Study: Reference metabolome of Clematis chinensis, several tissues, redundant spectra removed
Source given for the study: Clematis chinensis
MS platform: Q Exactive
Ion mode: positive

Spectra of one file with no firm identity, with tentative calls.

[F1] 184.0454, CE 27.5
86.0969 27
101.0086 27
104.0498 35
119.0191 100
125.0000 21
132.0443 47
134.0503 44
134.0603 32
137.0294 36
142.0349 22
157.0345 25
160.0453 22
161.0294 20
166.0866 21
Mass differences fit HCN to 157.0345, C2H2O to 142.0349.

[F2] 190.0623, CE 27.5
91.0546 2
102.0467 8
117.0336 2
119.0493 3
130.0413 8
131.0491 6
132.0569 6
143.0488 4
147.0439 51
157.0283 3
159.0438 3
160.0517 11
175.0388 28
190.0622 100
Probably not a sample metabolite as such: calcium adduct ion, CaC5H14N2O3+.

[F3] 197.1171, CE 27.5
79.0547 4
91.0546 13 C7H7+
93.0704 8 C7H9+
105.0702 21 C8H9+ (C3H8O3 lost)
107.0858 100 C8H11+ (C3H6O3 lost)
109.0649 4
109.1013 6 C8H13+ (C3H4O3 lost)
119.0859 5 C9H11+ (C2H6O3 lost)
133.1011 59 C10H13+ (CH2O2 + H2O lost)
135.1167 15 C10H15+ (CH2O3 lost)
150.9687 4
161.0960 15 C11H13O+ (2 H2O lost)
179.1064 23 C11H15O2+ (H2O lost)
197.1170 53 precursor
[M+H]+ of C11H16O3, probably Loliolide, CC1(C)CC(O)CC2(C)OC(=O)C=C12.
Ranked candidates for C11H16O3 [M+H]+: Loliolide, CC1(C)CC(O)CC2(C)OC(=O)C=C12 (0.73) | CC1C2CC(C1CO)C1C(=O)OCC21 (0.05) | not listed (0.22)
